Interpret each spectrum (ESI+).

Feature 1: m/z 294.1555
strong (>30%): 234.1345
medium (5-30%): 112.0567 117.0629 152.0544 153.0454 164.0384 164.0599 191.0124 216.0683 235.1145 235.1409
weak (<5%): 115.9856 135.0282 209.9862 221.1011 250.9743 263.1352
Mass differences fit C2H4O2 to 234.1345. Candidate ion formulas, none certain: C12H24NO7+, score 0.08. RT = 221 s

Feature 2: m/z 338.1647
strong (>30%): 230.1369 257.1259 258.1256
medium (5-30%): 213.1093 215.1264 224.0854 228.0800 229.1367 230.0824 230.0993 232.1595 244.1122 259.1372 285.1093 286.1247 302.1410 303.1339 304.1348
Ion formula probably C14H28NO6S+. A better scan would help confirm this. Estimated probability 0.72. RT = 221 s.
Peak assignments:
  215.1264 C11H19O4+
  230.1369 C11H20NO4+
  259.1372 C13H23O3S+ loss of CH5NO3
  302.1410 C14H24NO4S+ loss of 2 H2O

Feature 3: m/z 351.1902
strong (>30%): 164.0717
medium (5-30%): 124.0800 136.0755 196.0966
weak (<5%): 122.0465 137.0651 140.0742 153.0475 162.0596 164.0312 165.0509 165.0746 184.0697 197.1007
Ion formula probably C18H27N2O5+. Another ion of the same compound would help confirm this. Estimated probability 0.50. RT = 235 s.
Peak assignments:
  136.0755 C8H10NO+
  164.0717 C9H10NO2+
  196.0966 C10H14NO3+

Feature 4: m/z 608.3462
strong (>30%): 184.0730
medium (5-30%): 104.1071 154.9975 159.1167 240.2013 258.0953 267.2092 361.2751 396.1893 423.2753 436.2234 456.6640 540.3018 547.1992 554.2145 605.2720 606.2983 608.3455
Fragments with one fitting formula: 159.1167 C12H15+, 104.1071 C5H14NO+. RT = 269 s

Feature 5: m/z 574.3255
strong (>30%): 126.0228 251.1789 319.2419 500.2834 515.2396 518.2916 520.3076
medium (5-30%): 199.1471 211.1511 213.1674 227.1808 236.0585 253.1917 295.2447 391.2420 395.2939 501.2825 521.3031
Ion formula probably C29H44N5O7+. This spectrum alone may not be enough to confirm it. Estimated probability 0.59. RT = 274 s.
Peak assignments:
  199.1471 C15H19+
  227.1808 C17H23+
  251.1789 C19H23+
  253.1917 C14H25N2O2+
  319.2419 C24H31+
  391.2420 C18H35N2O7+
  500.2834 C26H38N5O5+ loss of C3H6O2
  520.3076 C26H42N5O6+ loss of C3H2O

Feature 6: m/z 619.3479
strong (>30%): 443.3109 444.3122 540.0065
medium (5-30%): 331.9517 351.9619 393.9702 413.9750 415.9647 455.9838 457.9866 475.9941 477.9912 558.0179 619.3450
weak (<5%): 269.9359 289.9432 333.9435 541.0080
Ion formula probably C32H52NaO10+. Another ion of the same compound would help confirm this. Some main peaks are unassigned, so the spectrum may be mixed. RT = 309 s

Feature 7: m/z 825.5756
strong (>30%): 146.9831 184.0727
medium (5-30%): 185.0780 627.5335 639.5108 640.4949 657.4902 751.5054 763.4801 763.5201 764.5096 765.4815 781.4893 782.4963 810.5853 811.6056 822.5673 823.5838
Ion C45H82N2O9P+, likely [M+NH4]+ of C45H78NO9P; structure open. Estimated probability 0.76. RT = 491 s.
Peak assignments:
  146.9831 C4H4O4P+
  184.0727 C5H15NO4P+
  751.5054 C41H72N2O8P+ loss of C4H10O
  763.5201 C44H76O8P+ loss of CH6N2O

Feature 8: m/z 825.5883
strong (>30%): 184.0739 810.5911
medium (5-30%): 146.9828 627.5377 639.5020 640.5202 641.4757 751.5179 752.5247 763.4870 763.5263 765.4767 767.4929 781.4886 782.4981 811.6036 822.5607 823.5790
Ion formula probably C46H83NO9P+. The selected precursor is its M+1 isotope peak. Estimated probability 0.50. RT = 492 s

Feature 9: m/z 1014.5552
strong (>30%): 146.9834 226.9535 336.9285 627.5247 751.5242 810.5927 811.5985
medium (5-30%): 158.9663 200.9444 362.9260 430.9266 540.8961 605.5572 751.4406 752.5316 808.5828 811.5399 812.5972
Ion formula probably C53H84NNaO14P+. The selected precursor is its M+2 isotope peak. Estimated probability 0.62. RT = 623 s

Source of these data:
Source given for the study: animalia
Instrument: maXis
Preparation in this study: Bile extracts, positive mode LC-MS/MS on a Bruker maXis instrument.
Method: positive mode LC-MS/MS, maXis
Material: bile
Project: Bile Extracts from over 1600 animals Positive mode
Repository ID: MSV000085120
